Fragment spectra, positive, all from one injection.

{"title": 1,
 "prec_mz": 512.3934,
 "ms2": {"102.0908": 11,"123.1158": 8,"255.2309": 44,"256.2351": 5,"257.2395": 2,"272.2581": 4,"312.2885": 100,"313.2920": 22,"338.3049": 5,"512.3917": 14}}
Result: Tentative composition C29H54NO6+. A better scan would help confirm this. Estimated probability 0.79. Eluted at 7.4 min.
Annotated peaks: 102.0908 = C5H12NO+ | 123.1158 = C9H15+ | 255.2309 = C16H31O2+ | 272.2581 = C16H34NO2+ | 312.2885 = C19H38NO2+ | 338.3049 = C21H40NO2+ loss of C8H14O4 | 512.3917 = C29H54NO6+ (precursor)

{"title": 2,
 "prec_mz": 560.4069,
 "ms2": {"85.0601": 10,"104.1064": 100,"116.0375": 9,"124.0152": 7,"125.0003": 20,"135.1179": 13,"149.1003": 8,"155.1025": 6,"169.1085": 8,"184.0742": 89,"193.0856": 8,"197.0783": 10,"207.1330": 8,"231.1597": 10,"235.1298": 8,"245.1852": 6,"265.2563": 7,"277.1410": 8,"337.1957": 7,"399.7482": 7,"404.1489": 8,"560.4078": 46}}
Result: A weak lead: LPC O-22:3, C30H58NO6P, [M+H]+. Estimated probability 0.58. Eluted at 7.5 min.
Annotated peaks: 104.1064 = C5H14NO+ | 124.0152 = C2H7NO3P+ | 125.0003 = C2H6O4P+ | 193.0856 = C11H13O3+ | 560.4078 = C30H59NO6P+ (precursor)

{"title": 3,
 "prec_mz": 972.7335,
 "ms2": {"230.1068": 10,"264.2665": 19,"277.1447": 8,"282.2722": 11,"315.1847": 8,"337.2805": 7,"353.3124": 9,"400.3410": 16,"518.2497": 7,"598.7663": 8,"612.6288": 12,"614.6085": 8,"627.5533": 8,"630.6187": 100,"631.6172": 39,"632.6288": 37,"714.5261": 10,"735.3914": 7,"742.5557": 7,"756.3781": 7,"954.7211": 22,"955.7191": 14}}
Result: Likely formula C54H101NO13 ([M+H]+, ion C54H102NO13+). Class: Sphingolipids. Estimated probability 0.86. Eluted at 7.5 min.
Annotated peaks: 400.3410 = C23H46NO4+ | 612.6288 = C39H82NO3+ | 614.6085 = C38H80NO4+ | 627.5533 = C38H75O6+ | 630.6187 = C42H80NO2+ | 954.7211 = C54H100NO12+ loss of H2O

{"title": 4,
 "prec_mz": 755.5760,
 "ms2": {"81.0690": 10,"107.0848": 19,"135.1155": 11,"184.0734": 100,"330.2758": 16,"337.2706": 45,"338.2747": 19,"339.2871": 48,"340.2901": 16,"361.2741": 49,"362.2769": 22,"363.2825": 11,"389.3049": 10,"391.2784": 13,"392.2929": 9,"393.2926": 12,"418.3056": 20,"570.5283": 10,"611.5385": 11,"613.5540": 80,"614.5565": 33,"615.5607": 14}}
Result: The ion is C43H81NO7P+. Class: Glycerophospholipids. The selected precursor is its M+1 isotope peak. Estimated probability 0.92. Eluted at 7.5 min.

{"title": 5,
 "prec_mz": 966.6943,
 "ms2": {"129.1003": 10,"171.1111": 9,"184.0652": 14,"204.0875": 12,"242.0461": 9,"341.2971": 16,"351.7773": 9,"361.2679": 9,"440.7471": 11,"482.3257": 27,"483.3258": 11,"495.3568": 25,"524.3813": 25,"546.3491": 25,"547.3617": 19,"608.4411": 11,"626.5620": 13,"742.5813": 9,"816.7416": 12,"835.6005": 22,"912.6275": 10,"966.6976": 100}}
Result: Tentative composition C51H101NO13P+. A better scan would help confirm this. Eluted at 7.4 min.

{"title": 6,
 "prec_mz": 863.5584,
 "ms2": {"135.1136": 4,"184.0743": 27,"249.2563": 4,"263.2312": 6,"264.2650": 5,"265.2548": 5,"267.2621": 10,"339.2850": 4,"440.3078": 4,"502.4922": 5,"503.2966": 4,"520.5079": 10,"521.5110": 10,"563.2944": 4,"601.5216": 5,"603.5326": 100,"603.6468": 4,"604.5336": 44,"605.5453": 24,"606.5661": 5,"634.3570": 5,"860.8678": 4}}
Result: Likely formula C45H83O13P ([M+H]+, ion C45H84O13P+). A better scan would help confirm this. Estimated probability 0.76. Eluted at 7.6 min.
Annotated peaks: 249.2563 = C18H33+ | 503.2966 = C22H48O10P+ | 603.5326 = C39H71O4+

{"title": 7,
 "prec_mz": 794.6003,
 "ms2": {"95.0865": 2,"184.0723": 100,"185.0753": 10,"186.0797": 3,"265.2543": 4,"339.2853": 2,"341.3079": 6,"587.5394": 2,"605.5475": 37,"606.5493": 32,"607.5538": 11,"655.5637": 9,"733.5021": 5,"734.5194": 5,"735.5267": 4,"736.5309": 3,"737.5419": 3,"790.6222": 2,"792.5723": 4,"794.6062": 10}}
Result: A weak lead: PC O-38:5, C46H84NO7P, [M+H]+. A better scan would help confirm this. Estimated probability 0.53. Eluted at 7.4 min.
Annotated peaks: 605.5475 = C39H73O4+ loss of C7H12NO3P | 655.5637 = C43H75O4+ loss of C3H10NO3P | 794.6062 = C46H85NO7P+ (precursor)

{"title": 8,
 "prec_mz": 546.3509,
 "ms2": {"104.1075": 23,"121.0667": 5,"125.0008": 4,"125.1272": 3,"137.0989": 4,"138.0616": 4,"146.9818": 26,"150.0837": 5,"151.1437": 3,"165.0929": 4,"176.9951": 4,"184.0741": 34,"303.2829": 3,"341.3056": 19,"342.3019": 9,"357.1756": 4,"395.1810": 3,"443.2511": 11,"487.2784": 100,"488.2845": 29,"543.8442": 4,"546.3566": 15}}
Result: A weak lead: LPC 18:0, C26H54NO7P, [M+Na]+. Estimated probability 0.51. Eluted at 7.4 min.
Annotated peaks: 104.1075 = C5H14NO+ | 146.9818 = C2H5NaO4P+ | 443.2511 = C21H41NaO6P+ loss of C5H13NO | 487.2784 = C23H45NaO7P+ loss of C3H9N | 546.3566 = C26H54NNaO7P+ (precursor)

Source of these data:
Organism or sample type: Homo sapiens
Acquired on: maXis
Study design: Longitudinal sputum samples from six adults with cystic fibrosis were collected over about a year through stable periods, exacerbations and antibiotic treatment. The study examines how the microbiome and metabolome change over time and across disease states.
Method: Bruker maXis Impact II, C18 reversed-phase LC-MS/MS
Material: sputum
Clinical group: cystic fibrosis
Extract: ethyl acetate and methanol
Study: Longitudinal CF Sputum Samples
Keywords: Cystic Fibrosis
Repository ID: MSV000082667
